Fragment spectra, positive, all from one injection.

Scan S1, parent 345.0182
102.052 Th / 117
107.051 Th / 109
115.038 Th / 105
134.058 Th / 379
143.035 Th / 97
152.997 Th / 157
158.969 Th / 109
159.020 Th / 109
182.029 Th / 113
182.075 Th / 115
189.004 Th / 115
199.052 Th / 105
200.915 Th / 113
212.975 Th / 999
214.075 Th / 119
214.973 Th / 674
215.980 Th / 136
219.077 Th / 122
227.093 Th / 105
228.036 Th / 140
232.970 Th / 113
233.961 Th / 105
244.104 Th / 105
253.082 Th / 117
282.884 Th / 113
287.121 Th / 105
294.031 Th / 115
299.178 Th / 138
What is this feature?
Tentative composition C11H14BrN4O4+. Elutes at 1.2 min.

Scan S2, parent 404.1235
97.101 Th / 166 [C7H13+]
106.071 Th / 148
108.021 Th / 176
110.978 Th / 158
124.992 Th / 143
130.078 Th / 161
135.083 Th / 252 [C6H15OS+]
147.076 Th / 173
159.123 Th / 151
174.163 Th / 148
177.096 Th / 173
183.117 Th / 188
187.006 Th / 156 [C7H7O4S+]
200.092 Th / 151 [C9H14NO4+]
204.066 Th / 146
216.999 Th / 151
223.049 Th / 171
255.088 Th / 148
288.117 Th / 272
296.933 Th / 166
313.118 Th / 163
316.936 Th / 163
341.136 Th / 309
342.212 Th / 151
358.137 Th / 235 [C16H21N3NaO5+ loss of CH2S]
360.138 Th / 180 [C16H23N3NaO3S+ loss of CO2]
402.278 Th / 240
404.124 Th / 999 [C17H23N3NaO5S+ precursor]
Annotation?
[M+Na]+ of C17H23N3O5S; best candidate, uncertain: CCCC(NC(=O)C1(C)CSC(C(C)=NO)=N1)c1cc(OC)cc(=O)o1. Another ion of the same compound would help confirm this. Confidence 0.67. Elutes at 4.8 min.

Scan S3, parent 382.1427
98.976 Th / 165
105.081 Th / 150
107.053 Th / 165 [C4H11OS+]
111.080 Th / 280 [C7H11O+]
112.022 Th / 293
125.022 Th / 554 [C6H5O3+ from *c1cc(OC)cc(=O)o1]
127.115 Th / 155
138.102 Th / 157 [C7H12N3+]
139.033 Th / 152
139.076 Th / 223 [C8H11O2+]
140.044 Th / 225 [C5H6N3O2+]
140.988 Th / 152
149.058 Th / 210 [C9H9O2+]
155.092 Th / 152
157.042 Th / 999 [C6H9N2OS+ from *C1(C)CSC(C(C)=NO)=N1]
160.088 Th / 160
173.134 Th / 196
180.102 Th / 165 [C10H14NO2+]
181.085 Th / 888 [C10H13O3+ from *C(CCC)c1cc(OC)cc(=O)o1]
182.108 Th / 189
183.038 Th / 152 [C7H7N2O4+]
188.118 Th / 167 [C11H14N3+]
200.087 Th / 184
249.172 Th / 174
266.029 Th / 174
278.088 Th / 157
293.067 Th / 162
303.092 Th / 179
Which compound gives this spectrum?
Likely CCCC(NC(=O)C1(C)CSC(C(C)=NO)=N1)c1cc(OC)cc(=O)o1 (C17H23N3O5S, [M+H]+). Confidence 0.73. Elutes at 4.8 min.
Candidates for C17H23N3O5S [M+H]+, with the chance of each: CCCC(NC(=O)C1(C)CSC(C(C)=NO)=N1)c1cc(OC)cc(=O)o1, p=0.73; none of these, p=0.27

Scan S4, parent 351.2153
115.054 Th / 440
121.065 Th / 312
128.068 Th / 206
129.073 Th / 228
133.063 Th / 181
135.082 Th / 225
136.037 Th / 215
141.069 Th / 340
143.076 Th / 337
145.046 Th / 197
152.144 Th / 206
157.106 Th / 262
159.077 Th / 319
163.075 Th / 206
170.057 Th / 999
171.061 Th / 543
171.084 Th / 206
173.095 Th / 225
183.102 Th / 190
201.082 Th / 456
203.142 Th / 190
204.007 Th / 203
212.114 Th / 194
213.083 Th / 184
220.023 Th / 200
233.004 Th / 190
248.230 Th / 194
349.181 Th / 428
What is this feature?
Tentative composition C20H31O5+. Some main peaks are unassigned, so the spectrum may be mixed. Elutes at 4.9 min.

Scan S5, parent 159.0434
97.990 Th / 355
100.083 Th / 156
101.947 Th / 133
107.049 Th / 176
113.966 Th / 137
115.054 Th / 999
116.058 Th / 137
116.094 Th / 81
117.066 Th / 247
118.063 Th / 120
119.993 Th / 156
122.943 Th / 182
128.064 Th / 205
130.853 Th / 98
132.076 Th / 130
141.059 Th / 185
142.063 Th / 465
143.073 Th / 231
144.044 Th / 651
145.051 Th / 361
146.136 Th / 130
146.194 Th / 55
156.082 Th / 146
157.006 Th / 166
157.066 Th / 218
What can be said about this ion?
Tentative composition C10H7O2+. Some main peaks are unassigned, so the spectrum may be mixed. Elutes at 4.9 min.

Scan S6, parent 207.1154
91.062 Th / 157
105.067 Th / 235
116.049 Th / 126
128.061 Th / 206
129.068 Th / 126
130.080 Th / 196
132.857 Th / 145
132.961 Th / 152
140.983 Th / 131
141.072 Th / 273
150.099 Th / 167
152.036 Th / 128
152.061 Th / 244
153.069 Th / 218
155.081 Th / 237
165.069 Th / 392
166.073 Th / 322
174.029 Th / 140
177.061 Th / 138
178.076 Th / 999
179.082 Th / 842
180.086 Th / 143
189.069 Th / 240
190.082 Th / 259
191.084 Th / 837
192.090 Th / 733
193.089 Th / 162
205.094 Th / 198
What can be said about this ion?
Tentative composition C16H15+. Some main peaks are unassigned, so the spectrum may be mixed. Elutes at 5.6 min.

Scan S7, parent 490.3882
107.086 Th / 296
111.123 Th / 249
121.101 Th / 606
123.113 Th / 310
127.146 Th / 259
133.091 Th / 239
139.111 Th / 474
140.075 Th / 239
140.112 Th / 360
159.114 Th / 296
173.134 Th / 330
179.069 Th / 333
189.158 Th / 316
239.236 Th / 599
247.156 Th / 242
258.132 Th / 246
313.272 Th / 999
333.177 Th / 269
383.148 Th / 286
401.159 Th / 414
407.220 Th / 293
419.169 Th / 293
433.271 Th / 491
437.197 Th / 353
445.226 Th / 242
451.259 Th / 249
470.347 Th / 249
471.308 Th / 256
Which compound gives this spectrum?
Tentative composition C30H52NO4+. Some main peaks are unassigned, so the spectrum may be mixed. Elutes at 6.7 min.

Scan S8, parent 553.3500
104.116 Th / 25
109.107 Th / 29
121.066 Th / 26
173.041 Th / 26 [C5H10NaO5+]
184.073 Th / 41
185.095 Th / 26
244.074 Th / 28
295.162 Th / 45
307.104 Th / 27
309.121 Th / 27
324.192 Th / 28
343.219 Th / 35
345.239 Th / 47
345.277 Th / 29
403.236 Th / 29
404.267 Th / 27
407.265 Th / 28
417.070 Th / 30
419.266 Th / 27
424.215 Th / 29
480.292 Th / 42
483.336 Th / 27
493.333 Th / 152 [C32H45O4+ loss of H5NaO2]
495.345 Th / 346
496.350 Th / 64
525.011 Th / 29
551.352 Th / 113
553.350 Th / 999 [C32H50NaO6+ precursor]
Which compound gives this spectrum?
Tentative composition C32H50NaO6+. Confidence 0.54. Elutes at 6.9 min.

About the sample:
Study organism: Scleractinia
MS platform: maXis
Preparation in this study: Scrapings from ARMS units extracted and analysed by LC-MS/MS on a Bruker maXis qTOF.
Material: ARMS unit scrapings
Method: maXis qTOF LC-MS
Setting: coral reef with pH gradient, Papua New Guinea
Title: Papua New Guinea pH gradient ARMS
